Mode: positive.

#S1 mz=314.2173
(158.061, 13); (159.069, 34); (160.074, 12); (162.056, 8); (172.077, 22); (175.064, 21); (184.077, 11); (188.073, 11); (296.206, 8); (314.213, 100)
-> Reads as calcium adduct ion (CaC17H33NNa+). (p = 0.66). RT = 4.9 min

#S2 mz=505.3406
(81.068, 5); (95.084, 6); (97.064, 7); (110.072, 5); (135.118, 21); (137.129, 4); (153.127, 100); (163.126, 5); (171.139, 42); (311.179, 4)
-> [M+H]+ of C26H48O9; probably Rha-C10-C10, CCCCCCCC(CC(=O)O)OC(=O)CC(CCCCCCC)OC1OC(C)C(O)C(O)C1O or a near isomer. Class: Fatty Acyls. (p = 0.78). RT = 4.9 min.
Assigned peaks: m/z 81.068 C6H9+; m/z 95.084 C7H11+; m/z 97.064 C6H9O+; m/z 135.118 C10H15+; m/z 153.127 C10H17O+; m/z 171.139 C10H19O2+
Ranked candidates for C26H48O9 [M+H]+: Rha-C10-C10, CCCCCCCC(CC(=O)O)OC(=O)CC(CCCCCCC)OC1OC(C)C(O)C(O)C1O: 0.78; not listed: 0.22

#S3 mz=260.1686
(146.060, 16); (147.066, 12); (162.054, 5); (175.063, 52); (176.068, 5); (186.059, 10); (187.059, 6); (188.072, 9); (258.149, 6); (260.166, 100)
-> C16H22NO2+; most likely C16H21NO2 as [M+H]+. No structure assigned. (p = 0.75). RT = 4.9 min.
Assigned peaks: m/z 146.060 C9H8NO+; m/z 162.054 C9H8NO2+ (loss of C7H14); m/z 188.072 C11H10NO2+ (loss of C5H12); m/z 260.166 C16H22NO2+ (precursor)
Ranked candidates for C16H21NO2 [M+H]+: 2-heptyl-3-hydroxy-4(1H)-Quinolone, CCCCCCCc1nc2ccccc2c(O)c1O: 0.24; not listed: 0.76

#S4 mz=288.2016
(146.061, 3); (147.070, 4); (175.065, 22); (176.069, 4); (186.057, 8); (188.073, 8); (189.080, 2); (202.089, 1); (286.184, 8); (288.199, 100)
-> Reads as calcium adduct ion (CaC17H30N+). (p = 0.56). RT = 4.8 min

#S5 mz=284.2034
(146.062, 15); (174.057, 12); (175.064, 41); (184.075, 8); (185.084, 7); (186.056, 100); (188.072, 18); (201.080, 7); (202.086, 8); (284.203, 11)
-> Reads as calcium adduct ion (CaC13H30N3O+). (p = 0.91). RT = 4.8 min

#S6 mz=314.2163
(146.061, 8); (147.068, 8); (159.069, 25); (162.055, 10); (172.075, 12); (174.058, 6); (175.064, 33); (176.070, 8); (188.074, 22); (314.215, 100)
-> C20H28NO2+; most likely C20H27NO2 as [M+H]+. No structure assigned. (p = 0.72). RT = 5.0 min.
Assigned peaks: m/z 146.061 C9H8NO+; m/z 162.055 C9H8NO2+; m/z 172.075 C11H10NO+; m/z 314.215 C20H28NO2+ (precursor)

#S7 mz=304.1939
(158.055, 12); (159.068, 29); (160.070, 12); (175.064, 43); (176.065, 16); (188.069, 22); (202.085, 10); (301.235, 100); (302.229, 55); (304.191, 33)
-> Ion formula C18H26NO3+; adduct and structure open. This scan alone may not settle the call. Much of the strong signal is not assigned to this ion. RT = 5.0 min

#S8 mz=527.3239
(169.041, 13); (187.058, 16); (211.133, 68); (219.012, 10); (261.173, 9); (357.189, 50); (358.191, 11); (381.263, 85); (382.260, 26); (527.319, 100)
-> [M+Na]+ of C26H48O9; probably Rha-C10-C10, CCCCCCCC(CC(=O)O)OC(=O)CC(CCCCCCC)OC1OC(C)C(O)C(O)C1O or a near isomer. Class: Fatty Acyls. (p = 0.77). RT = 4.9 min.
Assigned peaks: m/z 211.133 C12H19O3+; m/z 527.319 C26H48NaO9+ (precursor)
Ranked candidates for C26H48O9 [M+Na]+: Rha-C10-C10, CCCCCCCC(CC(=O)O)OC(=O)CC(CCCCCCC)OC1OC(C)C(O)C(O)C1O: 0.77; not listed: 0.23

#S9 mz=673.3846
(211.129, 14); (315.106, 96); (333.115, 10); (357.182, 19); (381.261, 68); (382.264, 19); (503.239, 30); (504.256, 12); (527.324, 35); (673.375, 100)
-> Tentatively Rha-Rha-C10-C10, CCCCCCCC(CC(=O)O)OC(=O)CC(CCCCCCC)OC1OC(C)C(O)C(O)C1OC1OC(C)C(O)C(O)C1O or a related isomer (C32H58O13, [M+Na]+). Class: Fatty Acyls. (p = 0.63). RT = 4.7 min.
Assigned peaks: m/z 211.129 C10H20NaO3+; m/z 673.375 C32H58NaO13+ (precursor)
Ranked candidates for C32H58O13 [M+Na]+: Rha-Rha-C10-C10, CCCCCCCC(CC(=O)O)OC(=O)CC(CCCCCCC)OC1OC(C)C(O)C(O)C1OC1OC(C)C(O)C(O)C1O: 0.63; CCCCCCCC(CC(=O)O)OC(=O)CC(CCCCCCC)OC1OC(C)C(O)C(OC2OC(C)C(O)C(O)C2O)C1O: 0.06; CCCCCCCC(CC(=O)O)OC(=O)CC(CCCCCCC)OC1(OC2OC(C)C(O)C(O)C2O)COC(C)C(O)C1O: 0.05; CCCCCC(C)C(CC(=O)O)OC(=O)CC(OC1OC(C)C(O)C(O)C1OC1OC(C)C(O)C(O)C1O)C(C)CCCCC: 0.04; not listed: 0.22

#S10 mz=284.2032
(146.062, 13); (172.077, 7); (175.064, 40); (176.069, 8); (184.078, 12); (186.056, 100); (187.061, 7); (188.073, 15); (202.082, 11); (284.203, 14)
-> Reads as calcium adduct ion (CaC13H30N3O+). (p = 0.91). RT = 4.9 min

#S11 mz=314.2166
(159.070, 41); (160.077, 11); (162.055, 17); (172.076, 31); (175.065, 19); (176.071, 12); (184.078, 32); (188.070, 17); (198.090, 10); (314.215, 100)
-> C20H28NO2+; most likely C20H27NO2 as [M+H]+. No structure assigned. (p = 0.76). RT = 4.8 min.
Assigned peaks: m/z 160.077 C10H10NO+; m/z 162.055 C9H8NO2+; m/z 172.076 C11H10NO+; m/z 176.071 C10H10NO2+; m/z 188.070 C11H10NO2+; m/z 198.090 C13H12NO+; m/z 314.215 C20H28NO2+ (precursor)

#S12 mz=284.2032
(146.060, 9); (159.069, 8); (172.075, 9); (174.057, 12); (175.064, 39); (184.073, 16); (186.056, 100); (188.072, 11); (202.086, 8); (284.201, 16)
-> Best ion formula, uncertain: C19H26NO+. This scan alone may not settle the call. Much of the strong signal is not assigned to this ion. RT = 4.8 min

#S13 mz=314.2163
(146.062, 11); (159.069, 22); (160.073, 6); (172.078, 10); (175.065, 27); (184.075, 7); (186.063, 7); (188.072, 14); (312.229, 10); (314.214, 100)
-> C20H28NO2+; most likely C20H27NO2 as [M+H]+. No structure assigned. Class: Quinolines and derivatives. (p = 0.87). RT = 5.0 min.
Assigned peaks: m/z 146.062 C9H8NO+; m/z 184.075 C12H10NO+; m/z 188.072 C11H10NO2+; m/z 314.214 C20H28NO2+ (precursor)
Ranked candidates for C20H27NO2 [M+H]+: 1-hydroxy-2-[(Z)-undec-4-enyl]quinolin-4-one, CCCCCCC=CCCCc1cc(=O)c2ccccc2n1O: 0.27; 1-methoxy-3-methyl-2-[(E)-non-2-enyl]quinolin-4-one, CCCCCCC=CCc1c(C)c(=O)c2ccccc2n1OC: 0.04; not listed: 0.69

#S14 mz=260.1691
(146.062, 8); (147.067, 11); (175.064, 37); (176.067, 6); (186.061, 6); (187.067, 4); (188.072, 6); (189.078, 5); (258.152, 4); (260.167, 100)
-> C16H22NO2+; most likely C16H21NO2 as [M+H]+. No structure assigned. (p = 0.75). RT = 4.7 min.
Assigned peaks: m/z 146.062 C9H8NO+; m/z 188.072 C11H10NO2+ (loss of C5H12); m/z 260.167 C16H22NO2+ (precursor)
Ranked candidates for C16H21NO2 [M+H]+: 2-heptyl-3-hydroxy-4(1H)-Quinolone, CCCCCCCc1nc2ccccc2c(O)c1O: 0.24; not listed: 0.76

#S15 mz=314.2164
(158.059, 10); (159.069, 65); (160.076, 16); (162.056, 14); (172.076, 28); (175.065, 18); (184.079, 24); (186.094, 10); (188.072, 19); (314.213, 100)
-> C20H28NO2+; most likely C20H27NO2 as [M+H]+. No structure assigned. (p = 0.74). RT = 4.7 min.
Assigned peaks: m/z 158.059 C10H8NO+; m/z 160.076 C10H10NO+; m/z 162.056 C9H8NO2+; m/z 172.076 C11H10NO+; m/z 188.072 C11H10NO2+

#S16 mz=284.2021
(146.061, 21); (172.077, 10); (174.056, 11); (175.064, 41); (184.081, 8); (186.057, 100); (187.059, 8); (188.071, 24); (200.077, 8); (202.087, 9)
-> Best ion formula, uncertain: C19H26NO+. This scan alone may not settle the call. Much of the strong signal is not assigned to this ion. RT = 4.7 min

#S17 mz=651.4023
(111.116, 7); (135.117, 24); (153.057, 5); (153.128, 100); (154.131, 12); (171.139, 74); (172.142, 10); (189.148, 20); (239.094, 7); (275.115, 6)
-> Tentatively Rha-Rha-C10-C10, CCCCCCCC(CC(=O)O)OC(=O)CC(CCCCCCC)OC1OC(C)C(O)C(O)C1OC1OC(C)C(O)C(O)C1O or a related isomer (C32H58O13, [M+H]+). Class: Fatty Acyls. (p = 0.50). RT = 4.9 min.
Assigned peaks: m/z 111.116 C8H15+; m/z 135.117 C10H15+; m/z 153.128 C10H17O+; m/z 171.139 C10H19O2+; m/z 189.148 C10H21O3+; m/z 239.094 C12H15O5+; m/z 275.115 C12H19O7+
Ranked candidates for C32H58O13 [M+H]+: Rha-Rha-C10-C10, CCCCCCCC(CC(=O)O)OC(=O)CC(CCCCCCC)OC1OC(C)C(O)C(O)C1OC1OC(C)C(O)C(O)C1O: 0.50; CCCCCCCC(CC(=O)O)OC(=O)CC(CCCCCCC)OC1OC(C)C(O)C(OC2OC(C)C(O)C(O)C2O)C1O: 0.08; not listed: 0.42

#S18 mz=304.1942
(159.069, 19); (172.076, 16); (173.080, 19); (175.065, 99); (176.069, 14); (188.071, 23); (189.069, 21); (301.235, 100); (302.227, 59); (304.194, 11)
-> Best ion formula, uncertain: C18H26NO3+. This scan alone may not settle the call. Much of the strong signal is not assigned to this ion. RT = 5.0 min

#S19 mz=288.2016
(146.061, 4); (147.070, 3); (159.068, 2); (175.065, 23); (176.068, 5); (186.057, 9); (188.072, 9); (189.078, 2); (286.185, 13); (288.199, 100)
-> Reads as calcium adduct ion (CaC17H30N+). (p = 0.56). RT = 4.8 min

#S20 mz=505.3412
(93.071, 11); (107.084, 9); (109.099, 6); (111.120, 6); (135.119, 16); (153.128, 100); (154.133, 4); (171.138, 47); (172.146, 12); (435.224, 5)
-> [M+H]+ of C26H48O9; probably Rha-C10-C10, CCCCCCCC(CC(=O)O)OC(=O)CC(CCCCCCC)OC1OC(C)C(O)C(O)C1O or a near isomer. Class: Fatty Acyls. (p = 0.77). RT = 4.9 min.
Assigned peaks: m/z 93.071 C7H9+; m/z 107.084 C8H11+; m/z 109.099 C8H13+; m/z 135.119 C10H15+; m/z 153.128 C10H17O+; m/z 171.138 C10H19O2+
Ranked candidates for C26H48O9 [M+H]+: Rha-C10-C10, CCCCCCCC(CC(=O)O)OC(=O)CC(CCCCCCC)OC1OC(C)C(O)C(O)C1O: 0.77; not listed: 0.23

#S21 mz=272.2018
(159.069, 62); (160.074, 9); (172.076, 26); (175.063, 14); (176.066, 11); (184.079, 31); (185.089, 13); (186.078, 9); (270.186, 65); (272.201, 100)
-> Ion formula C18H26NO+; adduct and structure open. This scan alone may not settle the call. RT = 4.8 min

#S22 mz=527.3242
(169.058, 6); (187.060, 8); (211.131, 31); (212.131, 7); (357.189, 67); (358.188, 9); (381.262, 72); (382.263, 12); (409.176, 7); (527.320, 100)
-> [M+Na]+ of C26H48O9; probably Rha-C10-C10, CCCCCCCC(CC(=O)O)OC(=O)CC(CCCCCCC)OC1OC(C)C(O)C(O)C1O or a near isomer. Class: Fatty Acyls. (p = 0.75). RT = 5.0 min.
Assigned peaks: m/z 187.060 C8H11O5+; m/z 381.262 C20H38NaO5+; m/z 527.320 C26H48NaO9+ (precursor)
Ranked candidates for C26H48O9 [M+Na]+: Rha-C10-C10, CCCCCCCC(CC(=O)O)OC(=O)CC(CCCCCCC)OC1OC(C)C(O)C(O)C1O: 0.75; not listed: 0.25

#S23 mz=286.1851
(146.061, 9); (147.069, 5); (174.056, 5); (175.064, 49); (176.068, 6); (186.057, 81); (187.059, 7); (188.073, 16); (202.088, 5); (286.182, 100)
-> Reads as calcium adduct ion (CaC15H29NNa+). (p = 0.79). RT = 5.0 min

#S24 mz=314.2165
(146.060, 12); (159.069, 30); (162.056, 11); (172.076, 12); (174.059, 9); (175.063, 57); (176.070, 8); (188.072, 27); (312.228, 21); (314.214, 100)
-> C20H28NO2+; most likely C20H27NO2 as [M+H]+. No structure assigned. (p = 0.70). RT = 5.1 min.
Assigned peaks: m/z 146.060 C9H8NO+; m/z 162.056 C9H8NO2+; m/z 172.076 C11H10NO+; m/z 176.070 C10H10NO2+; m/z 188.072 C11H10NO2+; m/z 314.214 C20H28NO2+ (precursor)
Ranked candidates for C20H27NO2 [M+H]+: 1-hydroxy-2-[(Z)-undec-4-enyl]quinolin-4-one, CCCCCCC=CCCCc1cc(=O)c2ccccc2n1O: 0.07; 1-methoxy-3-methyl-2-[(E)-non-2-enyl]quinolin-4-one, CCCCCCC=CCc1c(C)c(=O)c2ccccc2n1OC: 0.05; not listed: 0.88

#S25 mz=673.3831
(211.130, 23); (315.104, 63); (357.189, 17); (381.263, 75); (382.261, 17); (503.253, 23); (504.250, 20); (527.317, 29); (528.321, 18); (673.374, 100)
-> Tentatively Rha-Rha-C10-C10, CCCCCCCC(CC(=O)O)OC(=O)CC(CCCCCCC)OC1OC(C)C(O)C(O)C1OC1OC(C)C(O)C(O)C1O or a related isomer (C32H58O13, [M+Na]+). Class: Fatty Acyls. (p = 0.62). RT = 4.9 min.
Assigned peaks: m/z 211.130 C10H20NaO3+; m/z 503.253 C24H39O11+; m/z 527.317 C26H48NaO9+; m/z 673.374 C32H58NaO13+ (precursor)
Ranked candidates for C32H58O13 [M+Na]+: Rha-Rha-C10-C10, CCCCCCCC(CC(=O)O)OC(=O)CC(CCCCCCC)OC1OC(C)C(O)C(O)C1OC1OC(C)C(O)C(O)C1O: 0.62; CCCCCCCC(CC(=O)O)OC(=O)CC(CCCCCCC)OC1OC(C)C(O)C(OC2OC(C)C(O)C(O)C2O)C1O: 0.06; CCCCCCCC(CC(=O)O)OC(=O)CC(CCCCCCC)OC1(OC2OC(C)C(O)C(O)C2O)COC(C)C(O)C1O: 0.05; CCCCCC(C)C(CC(=O)O)OC(=O)CC(OC1OC(C)C(O)C(O)C1OC1OC(C)C(O)C(O)C1O)C(C)CCCCC: 0.04; not listed: 0.23

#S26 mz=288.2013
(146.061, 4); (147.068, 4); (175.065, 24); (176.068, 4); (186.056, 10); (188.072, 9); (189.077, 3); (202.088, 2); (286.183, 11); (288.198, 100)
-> Reads as calcium adduct ion (CaC17H30N+). (p = 0.56). RT = 4.8 min

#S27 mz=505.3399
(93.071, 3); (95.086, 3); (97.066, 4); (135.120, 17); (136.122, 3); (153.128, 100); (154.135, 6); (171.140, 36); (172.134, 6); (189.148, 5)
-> [M+H]+ of C26H48O9; probably Rha-C10-C10, CCCCCCCC(CC(=O)O)OC(=O)CC(CCCCCCC)OC1OC(C)C(O)C(O)C1O or a near isomer. Class: Fatty Acyls. (p = 0.78). RT = 5.0 min.
Assigned peaks: m/z 97.066 C6H9O+; m/z 153.128 C10H17O+; m/z 171.140 C10H19O2+; m/z 189.148 C10H21O3+
Ranked candidates for C26H48O9 [M+H]+: Rha-C10-C10, CCCCCCCC(CC(=O)O)OC(=O)CC(CCCCCCC)OC1OC(C)C(O)C(O)C1O: 0.78; not listed: 0.22

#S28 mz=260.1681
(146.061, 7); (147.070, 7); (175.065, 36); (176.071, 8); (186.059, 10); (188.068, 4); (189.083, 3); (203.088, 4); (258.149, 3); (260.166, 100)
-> C16H22NO2+; most likely C16H21NO2 as [M+H]+. No structure assigned. RT = 5.0 min

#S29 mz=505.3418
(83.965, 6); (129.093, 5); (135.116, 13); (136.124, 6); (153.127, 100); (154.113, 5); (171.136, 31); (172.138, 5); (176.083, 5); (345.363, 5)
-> [M+H]+ of C26H48O9; probably Rha-C10-C10, CCCCCCCC(CC(=O)O)OC(=O)CC(CCCCCCC)OC1OC(C)C(O)C(O)C1O or a near isomer. Class: Fatty Acyls. (p = 0.76). RT = 4.8 min.
Assigned peaks: m/z 129.093 C7H13O2+; m/z 135.116 C10H15+; m/z 153.127 C10H17O+; m/z 171.136 C10H19O2+
Ranked candidates for C26H48O9 [M+H]+: Rha-C10-C10, CCCCCCCC(CC(=O)O)OC(=O)CC(CCCCCCC)OC1OC(C)C(O)C(O)C1O: 0.76; not listed: 0.24

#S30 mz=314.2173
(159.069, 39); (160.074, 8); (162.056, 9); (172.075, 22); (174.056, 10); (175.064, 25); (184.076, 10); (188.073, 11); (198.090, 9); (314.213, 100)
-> Reads as calcium adduct ion (CaC17H33NNa+). (p = 0.66). RT = 4.9 min

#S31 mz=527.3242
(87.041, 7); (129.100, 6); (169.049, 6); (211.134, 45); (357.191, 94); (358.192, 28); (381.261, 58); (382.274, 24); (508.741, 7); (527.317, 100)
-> Tentatively Rha-C10-C10, CCCCCCCC(CC(=O)O)OC(=O)CC(CCCCCCC)OC1OC(C)C(O)C(O)C1O or a related isomer (C26H48O9, [M+Na]+). (p = 0.51). RT = 5.0 min.
Assigned peaks: m/z 169.049 C8H9O4+; m/z 211.134 C12H19O3+; m/z 381.261 C20H38NaO5+; m/z 527.317 C26H48NaO9+ (precursor)
Ranked candidates for C26H48O9 [M+Na]+: Rha-C10-C10, CCCCCCCC(CC(=O)O)OC(=O)CC(CCCCCCC)OC1OC(C)C(O)C(O)C1O: 0.51; not listed: 0.49

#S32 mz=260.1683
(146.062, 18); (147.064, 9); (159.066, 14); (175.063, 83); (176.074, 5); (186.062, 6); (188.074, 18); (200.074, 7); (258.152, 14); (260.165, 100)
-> Reads as calcium adduct ion (CaC15H26N+). (p = 0.74). RT = 5.1 min

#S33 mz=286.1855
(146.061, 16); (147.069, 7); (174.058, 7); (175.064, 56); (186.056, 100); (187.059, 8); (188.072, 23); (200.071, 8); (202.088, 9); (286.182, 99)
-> Reads as calcium adduct ion (CaC15H29NNa+). (p = 0.79). RT = 5.0 min

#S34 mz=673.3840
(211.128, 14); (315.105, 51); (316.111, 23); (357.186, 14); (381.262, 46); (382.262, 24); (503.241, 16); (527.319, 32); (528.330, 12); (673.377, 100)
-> Tentatively Rha-Rha-C10-C10, CCCCCCCC(CC(=O)O)OC(=O)CC(CCCCCCC)OC1OC(C)C(O)C(O)C1OC1OC(C)C(O)C(O)C1O or a related isomer (C32H58O13, [M+Na]+). Class: Fatty Acyls. (p = 0.62). RT = 4.8 min.
Assigned peaks: m/z 211.128 C10H20NaO3+; m/z 503.241 C22H40NaO11+; m/z 527.319 C26H48NaO9+; m/z 673.377 C32H58NaO13+ (precursor)
Ranked candidates for C32H58O13 [M+Na]+: Rha-Rha-C10-C10, CCCCCCCC(CC(=O)O)OC(=O)CC(CCCCCCC)OC1OC(C)C(O)C(O)C1OC1OC(C)C(O)C(O)C1O: 0.62; CCCCCCCC(CC(=O)O)OC(=O)CC(CCCCCCC)OC1OC(C)C(O)C(OC2OC(C)C(O)C(O)C2O)C1O: 0.06; CCCCCCCC(CC(=O)O)OC(=O)CC(CCCCCCC)OC1(OC2OC(C)C(O)C(O)C2O)COC(C)C(O)C1O: 0.05; CCCCCC(C)C(CC(=O)O)OC(=O)CC(OC1OC(C)C(O)C(O)C1OC1OC(C)C(O)C(O)C1O)C(C)CCCCC: 0.04; not listed: 0.23

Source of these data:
Organism: Pseudomonas aeruginosa
Instrument: microTOF LC
Preparation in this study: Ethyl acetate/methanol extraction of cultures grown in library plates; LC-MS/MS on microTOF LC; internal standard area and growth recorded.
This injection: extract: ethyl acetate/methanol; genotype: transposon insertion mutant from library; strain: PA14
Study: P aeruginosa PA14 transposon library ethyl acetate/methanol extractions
Keywords: proteomics
